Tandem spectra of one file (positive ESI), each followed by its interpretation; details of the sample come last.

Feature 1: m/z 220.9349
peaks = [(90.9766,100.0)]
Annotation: Likely inorganic or metal-containing ion. A better scan would help confirm this. Confidence 0.78. Elutes at 3.5 min.

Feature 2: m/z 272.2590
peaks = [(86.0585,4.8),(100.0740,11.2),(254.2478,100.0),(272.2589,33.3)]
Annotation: Ion C16H34NO2+, likely [M+H]+ of C16H33NO2; structure open. Confidence 0.81. Elutes at 4.1 min.
Chance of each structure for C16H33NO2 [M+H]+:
CCCCCCCCCCCCN1CCOC(O)C1 (in silico), p=11%
none of these, p=89%
Annotated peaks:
272.2589 C16H34NO2+ precursor
254.2478 C16H32NO+ (H2O lost)

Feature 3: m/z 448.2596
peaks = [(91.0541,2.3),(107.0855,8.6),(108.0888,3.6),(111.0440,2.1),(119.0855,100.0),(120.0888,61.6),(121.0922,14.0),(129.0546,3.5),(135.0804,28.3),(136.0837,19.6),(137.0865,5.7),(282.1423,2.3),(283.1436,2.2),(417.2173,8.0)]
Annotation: Candidate ion formulas, none certain: C27H34N3O3+ (76% of fragment height). Top candidate: [M+H]+ of C27H33N3O3. If C27H34N3O3+: assigned ions: 417.2173 C26H29N2O3+, 135.0804 C9H11O+, 119.0855 C9H11+, 107.0855 C8H11+. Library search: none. Elutes at 4.4 min.

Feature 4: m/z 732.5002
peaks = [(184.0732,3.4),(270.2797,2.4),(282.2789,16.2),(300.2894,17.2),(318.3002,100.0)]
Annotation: Candidate ion formulas, none certain: C49H66NO4+ (100% of fragment height). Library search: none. Elutes at 4.5 min.

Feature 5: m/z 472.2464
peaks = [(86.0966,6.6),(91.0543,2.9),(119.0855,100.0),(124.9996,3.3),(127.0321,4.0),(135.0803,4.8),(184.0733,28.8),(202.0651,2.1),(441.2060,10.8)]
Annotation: Small ions: 119.0855 C9H11+, 86.0966 C5H12N+. Formula: undetermined. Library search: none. Elutes at 4.5 min.

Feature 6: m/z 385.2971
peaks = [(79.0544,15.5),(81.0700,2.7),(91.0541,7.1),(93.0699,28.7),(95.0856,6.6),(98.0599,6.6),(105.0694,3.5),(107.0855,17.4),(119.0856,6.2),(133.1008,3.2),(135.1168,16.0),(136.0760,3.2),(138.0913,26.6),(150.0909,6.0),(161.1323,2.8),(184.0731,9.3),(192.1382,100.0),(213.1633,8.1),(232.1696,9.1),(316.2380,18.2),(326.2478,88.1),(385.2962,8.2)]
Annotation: Tentative composition C23H37N4O+. Confidence 0.74. Elutes at 4.7 min.
Annotated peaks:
385.2962 C23H37N4O+ precursor
326.2478 C22H32NO+ (CH5N3 lost)
316.2380 C19H30N3O+ (C4H7N lost)
232.1696 C15H22NO+ (C8H15N3 lost)
213.1633 C16H21+ (C7H16N4O lost)
192.1382 C12H18NO+ (C11H19N3 lost)
150.0909 C9H12NO+
138.0913 C8H12NO+
135.1168 C10H15+
119.0856 C9H11+
107.0855 C8H11+
98.0599 C5H8NO+
95.0856 C7H11+
93.0699 C7H9+
91.0541 C7H7+
79.0544 C6H7+

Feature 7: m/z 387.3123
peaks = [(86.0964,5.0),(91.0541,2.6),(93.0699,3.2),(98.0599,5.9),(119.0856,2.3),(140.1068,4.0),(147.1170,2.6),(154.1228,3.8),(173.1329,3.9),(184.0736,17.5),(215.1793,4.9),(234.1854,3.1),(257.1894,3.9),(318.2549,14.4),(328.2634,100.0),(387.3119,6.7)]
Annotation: Tentative composition C23H39N4O+. Confidence 0.69. Elutes at 4.8 min.
Annotated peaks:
387.3119 C23H39N4O+ precursor
328.2634 C22H34NO+ (CH5N3 lost)
318.2549 C19H32N3O+ (C4H7N lost)
215.1793 C16H23+ (C7H16N4O lost)
140.1068 C8H14NO+
98.0599 C5H8NO+
86.0964 C5H12N+

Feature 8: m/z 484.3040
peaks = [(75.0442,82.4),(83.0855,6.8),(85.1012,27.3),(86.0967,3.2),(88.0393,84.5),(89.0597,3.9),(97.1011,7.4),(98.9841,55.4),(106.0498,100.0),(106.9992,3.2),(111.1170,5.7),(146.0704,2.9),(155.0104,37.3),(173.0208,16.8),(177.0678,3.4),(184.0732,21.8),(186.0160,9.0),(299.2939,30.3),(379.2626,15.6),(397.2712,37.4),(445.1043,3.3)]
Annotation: A weak lead: LPS O-16:0, C22H46NO8P, [M+H]+. Confidence 0.70. Elutes at 4.8 min.
Annotated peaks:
397.2712 C19H42O6P+ (C3H5NO2 lost)
379.2626 C19H40O5P+ (C3H7NO3 lost)
299.2939 C19H39O2+ (C3H8NO6P lost)
186.0160 C3H9NO6P+
184.0732 C5H15NO4P+
173.0208 C3H10O6P+
155.0104 C3H8O5P+
111.1170 C8H15+
106.0498 C3H8NO3+
98.9841 H4O4P+
97.1011 C7H13+
88.0393 C3H6NO2+
85.1012 C6H13+
83.0855 C6H11+
75.0442 C3H7O2+

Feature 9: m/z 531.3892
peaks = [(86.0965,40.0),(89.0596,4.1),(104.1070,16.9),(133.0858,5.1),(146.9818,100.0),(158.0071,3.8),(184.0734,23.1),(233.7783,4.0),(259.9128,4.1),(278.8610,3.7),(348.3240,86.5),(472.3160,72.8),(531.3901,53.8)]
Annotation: Ion C26H57N2NaO5P+, likely [M+Na]+ of C26H57N2O5P; structure open. Confidence 0.81. Elutes at 5.0 min.
Annotated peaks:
531.3901 C26H57N2NaO5P+ precursor
472.3160 C23H48NNaO5P+ (C3H9N lost)
348.3240 C21H43NNaO+ (C5H14NO4P lost)
146.9818 C2H5NaO4P+
104.1070 C5H14NO+
86.0965 C5H12N+

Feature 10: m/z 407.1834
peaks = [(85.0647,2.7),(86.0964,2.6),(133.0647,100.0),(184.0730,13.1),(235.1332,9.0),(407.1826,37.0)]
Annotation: Tentative composition C23H28NaO5+. Likely class: Benzene and substituted derivatives. A better scan would help confirm this. Confidence 0.74. Elutes at 5.1 min.
Annotated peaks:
407.1826 C23H28NaO5+ precursor
235.1332 C14H19O3+ (C9H9NaO2 lost)
184.0730 C9H12O4+•
133.0647 C9H9O+

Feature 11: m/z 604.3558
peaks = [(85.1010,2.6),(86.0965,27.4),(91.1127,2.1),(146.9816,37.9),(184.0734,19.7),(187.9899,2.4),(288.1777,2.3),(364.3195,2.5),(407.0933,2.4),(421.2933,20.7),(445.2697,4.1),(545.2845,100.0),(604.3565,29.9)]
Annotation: A weak lead: PC 20:0;O, C28H56NO9P, [M+Na]+. Confidence 0.62. Elutes at 5.2 min.
Annotated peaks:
604.3565 C28H56NNaO9P+ precursor
545.2845 C25H47NaO9P+ (C3H9N lost)
146.9816 C2H5NaO4P+
86.0965 C5H12N+

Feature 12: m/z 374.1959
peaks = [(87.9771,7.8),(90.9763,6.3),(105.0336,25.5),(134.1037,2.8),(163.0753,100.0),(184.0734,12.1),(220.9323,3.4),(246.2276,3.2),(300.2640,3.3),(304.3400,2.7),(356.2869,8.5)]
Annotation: Tentative composition C21H28NO5+. Confidence 0.81. Elutes at 5.3 min.
Chance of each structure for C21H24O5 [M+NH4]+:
CC(COC(C)C(C)OC(=O)c1ccccc1)OC(=O)c1ccccc1 (in silico), p=12%
none of these, p=88%
Annotated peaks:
184.0734 C9H12O4+•
163.0753 C10H11O2+
105.0336 C7H5O+

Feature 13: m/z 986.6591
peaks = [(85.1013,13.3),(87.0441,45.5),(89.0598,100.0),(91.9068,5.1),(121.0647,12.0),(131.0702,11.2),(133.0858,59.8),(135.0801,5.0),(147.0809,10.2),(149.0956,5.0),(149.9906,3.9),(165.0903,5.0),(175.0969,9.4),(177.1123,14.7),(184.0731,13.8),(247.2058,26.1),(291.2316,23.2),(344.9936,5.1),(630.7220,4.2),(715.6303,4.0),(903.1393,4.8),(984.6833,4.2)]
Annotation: [M+NH4]+ of C49H92O18; best candidate, uncertain: CCCCCCCCCc1ccc(OCCOCCOCCOCCOCCOCCOCCOCCOCCOCCOCCOCCOCCOCCOCCOCCOCCO)cc1. Confidence 0.58. Elutes at 5.3 min.
Chance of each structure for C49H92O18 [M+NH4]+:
CCCCCCCCCc1ccc(OCCOCCOCCOCCOCCOCCOCCOCCOCCOCCOCCOCCOCCOCCOCCOCCOCCO)cc1, p=58%
none of these, p=42%
Annotated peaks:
344.9936 C8H9O15+
291.2316 C19H31O2+
247.2058 C17H27O+
184.0731 C9H12O4+•
177.1123 C8H17O4+
175.0969 C8H15O4+
165.0903 C10H13O2+
149.0956 C10H13O+
147.0809 C10H11O+
135.0801 C9H11O+
133.0858 C6H13O3+
131.0702 C6H11O3+
121.0647 C8H9O+
89.0598 C4H9O2+
87.0441 C4H7O2+
85.1013 C6H13+

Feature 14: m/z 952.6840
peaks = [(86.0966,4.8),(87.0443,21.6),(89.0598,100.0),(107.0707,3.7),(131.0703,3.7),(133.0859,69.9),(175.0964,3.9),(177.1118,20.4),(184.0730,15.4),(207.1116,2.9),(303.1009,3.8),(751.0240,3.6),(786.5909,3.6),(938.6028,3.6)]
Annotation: [M+NH4]+ of C46H94O18; a weak lead is CCCCCCCCCCCCOCCOCCOCCOCCOCCOCCOCCOCCOCCOCCOCCOCCOCCOCCOCCOCCOCCO or something close to it. Confidence 0.53. Elutes at 5.4 min.
Chance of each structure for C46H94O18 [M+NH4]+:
CCCCCCCCCCCCOCCOCCOCCOCCOCCOCCOCCOCCOCCOCCOCCOCCOCCOCCOCCOCCOCCO, p=53%
none of these, p=47%
Annotated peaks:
184.0730 C9H12O4+•
177.1118 C8H17O4+
133.0859 C6H13O3+
89.0598 C4H9O2+
87.0443 C4H7O2+

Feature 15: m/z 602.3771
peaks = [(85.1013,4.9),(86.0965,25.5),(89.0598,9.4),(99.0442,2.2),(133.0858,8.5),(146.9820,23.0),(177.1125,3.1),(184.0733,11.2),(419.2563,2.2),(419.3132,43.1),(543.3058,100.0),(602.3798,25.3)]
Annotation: Ion C29H58NNaO8P+, likely [M+Na]+ of C29H58NO8P; structure open. Likely class: Glycerophospholipids. Confidence 0.93. Elutes at 5.4 min.
Annotated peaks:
602.3798 C29H58NNaO8P+ precursor
543.3058 C26H49NaO8P+ (C3H9N lost)
419.3132 C24H44NaO4+ (C5H14NO4P lost)
146.9820 C2H5NaO4P+
86.0965 C5H12N+
85.1013 C6H13+

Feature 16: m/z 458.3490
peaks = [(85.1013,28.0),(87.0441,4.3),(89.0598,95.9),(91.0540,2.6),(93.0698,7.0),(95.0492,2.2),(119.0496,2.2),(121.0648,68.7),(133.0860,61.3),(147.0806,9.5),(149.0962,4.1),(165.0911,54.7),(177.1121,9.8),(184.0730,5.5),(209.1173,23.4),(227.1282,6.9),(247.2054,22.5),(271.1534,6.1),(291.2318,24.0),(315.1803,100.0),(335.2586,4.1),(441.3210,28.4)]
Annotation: [M+NH4]+ of C25H44O6; a weak lead is CCCCCCCCCc1ccc(OCCOCCOCCOCCOCCO)cc1 or something close to it. Confidence 0.51. Elutes at 5.5 min.
Chance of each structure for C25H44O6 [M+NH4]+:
CCCCCCC(C)(C)c1ccc(OCCOCCOCCOCCOCCO)cc1, p=28%
CCCCCCCCCc1ccc(OCCOCCOCCOCCOCCO)cc1, p=14%
none of these, p=58%
Annotated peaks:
441.3210 C25H45O6+ (NH3 lost)
315.1803 C16H27O6+ (C9H21N lost)
271.1534 C14H23O5+ (C11H25NO lost)
247.2054 C17H27O+
227.1282 C12H19O4+
209.1173 C12H17O3+
165.0911 C10H13O2+
149.0962 C10H13O+
147.0806 C10H11O+
121.0648 C8H9O+
93.0698 C7H9+
87.0441 C4H7O2+
85.1013 C6H13+

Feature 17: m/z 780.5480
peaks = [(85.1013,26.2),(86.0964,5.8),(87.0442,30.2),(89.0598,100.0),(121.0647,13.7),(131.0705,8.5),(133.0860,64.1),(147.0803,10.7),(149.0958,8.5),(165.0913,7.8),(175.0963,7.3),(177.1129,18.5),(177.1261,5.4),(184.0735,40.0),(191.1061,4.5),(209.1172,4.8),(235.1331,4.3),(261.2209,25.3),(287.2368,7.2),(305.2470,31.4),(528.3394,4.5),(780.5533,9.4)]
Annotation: Small ions: 133.0860 C6H13O3+, 131.0705 C6H11O3+, 121.0647 C8H9O+, 89.0598 C4H9O2+, 87.0442 C4H7O2+, 86.0964 C5H12N+, 85.1013 C6H13+. Commonly read as 133.0860 (polyethylene glycol unit), 89.0598 (polyethylene glycol unit), though other structures fit. Formula: undetermined. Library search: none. Elutes at 5.6 min.

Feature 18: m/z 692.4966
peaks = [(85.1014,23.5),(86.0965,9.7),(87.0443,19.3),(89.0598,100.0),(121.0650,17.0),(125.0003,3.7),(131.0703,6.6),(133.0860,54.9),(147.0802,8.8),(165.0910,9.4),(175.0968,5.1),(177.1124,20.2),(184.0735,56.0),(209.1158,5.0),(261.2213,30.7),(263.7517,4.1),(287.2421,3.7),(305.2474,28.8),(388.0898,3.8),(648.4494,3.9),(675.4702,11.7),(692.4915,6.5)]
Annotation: Precursor loses NH3 to 675.4702. Small ions: 133.0860 C6H13O3+, 131.0703 C6H11O3+, 121.0650 C8H9O+, 89.0598 C4H9O2+, 87.0443 C4H7O2+, 86.0965 C5H12N+, 85.1014 C6H13+. Commonly read as 133.0860 (polyethylene glycol unit), 89.0598 (polyethylene glycol unit), though other structures fit. Formula: undetermined. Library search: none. Elutes at 5.7 min.

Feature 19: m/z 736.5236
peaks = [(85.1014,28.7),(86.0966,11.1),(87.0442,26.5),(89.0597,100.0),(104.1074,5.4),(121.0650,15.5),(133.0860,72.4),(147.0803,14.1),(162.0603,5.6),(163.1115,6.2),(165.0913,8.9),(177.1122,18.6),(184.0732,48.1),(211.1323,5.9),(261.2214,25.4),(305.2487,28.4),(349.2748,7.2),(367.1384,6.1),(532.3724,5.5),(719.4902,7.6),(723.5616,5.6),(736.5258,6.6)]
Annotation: Small ions: 133.0860 C6H13O3+, 121.0650 C8H9O+, 104.1074 C5H14NO+, 89.0597 C4H9O2+, 87.0442 C4H7O2+, 86.0966 C5H12N+, 85.1014 C6H13+. Commonly read as 133.0860 (polyethylene glycol unit), 89.0597 (polyethylene glycol unit), though other structures fit. Formula: undetermined. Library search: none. Elutes at 5.7 min.

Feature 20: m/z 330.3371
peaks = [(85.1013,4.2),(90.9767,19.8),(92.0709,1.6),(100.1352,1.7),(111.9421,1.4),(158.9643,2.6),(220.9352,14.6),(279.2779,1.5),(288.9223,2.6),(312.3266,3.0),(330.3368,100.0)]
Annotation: Precursor loses H2O to 312.3266. Small ions: 92.0709 C3H10NO2+, 85.1013 C6H13+. Formula: undetermined. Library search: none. Elutes at 5.7 min.

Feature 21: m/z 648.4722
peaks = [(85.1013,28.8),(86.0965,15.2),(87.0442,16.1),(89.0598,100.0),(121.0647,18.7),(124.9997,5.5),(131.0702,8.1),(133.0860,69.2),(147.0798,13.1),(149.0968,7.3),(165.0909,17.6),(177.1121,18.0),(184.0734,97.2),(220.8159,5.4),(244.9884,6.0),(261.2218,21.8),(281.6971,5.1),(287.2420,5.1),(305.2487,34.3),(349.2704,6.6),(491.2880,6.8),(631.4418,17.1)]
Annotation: Small ions: 149.0968 C10H13O+, 133.0860 C6H13O3+, 131.0702 C6H11O3+, 121.0647 C8H9O+, 89.0598 C4H9O2+, 87.0442 C4H7O2+, 86.0965 C5H12N+, 85.1013 C6H13+. Commonly read as 133.0860 (polyethylene glycol unit), 89.0598 (polyethylene glycol unit), though other structures fit. Formula: undetermined. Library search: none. Elutes at 5.7 min.

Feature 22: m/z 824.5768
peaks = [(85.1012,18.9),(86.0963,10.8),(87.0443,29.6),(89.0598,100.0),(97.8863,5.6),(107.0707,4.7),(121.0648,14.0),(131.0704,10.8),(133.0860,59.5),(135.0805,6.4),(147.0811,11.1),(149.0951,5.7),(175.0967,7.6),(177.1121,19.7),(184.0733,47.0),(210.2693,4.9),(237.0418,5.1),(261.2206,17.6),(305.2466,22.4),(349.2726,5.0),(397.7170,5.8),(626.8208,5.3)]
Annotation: Small ions: 135.0805 C9H11O+, 133.0860 C6H13O3+, 131.0704 C6H11O3+, 121.0648 C8H9O+, 89.0598 C4H9O2+, 87.0443 C4H7O2+, 86.0963 C5H12N+, 85.1012 C6H13+. Commonly read as 133.0860 (polyethylene glycol unit), 89.0598 (polyethylene glycol unit), though other structures fit. Formula: undetermined. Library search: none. Elutes at 5.7 min.

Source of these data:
Organism or sample type: Tunicata
Mass spectrometer: 6545 Q-TOF LC/MS
Preparation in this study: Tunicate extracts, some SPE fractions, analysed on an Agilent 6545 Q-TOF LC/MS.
Material: tunicate
Method: Agilent 6545 Q-TOF LC/MS
Data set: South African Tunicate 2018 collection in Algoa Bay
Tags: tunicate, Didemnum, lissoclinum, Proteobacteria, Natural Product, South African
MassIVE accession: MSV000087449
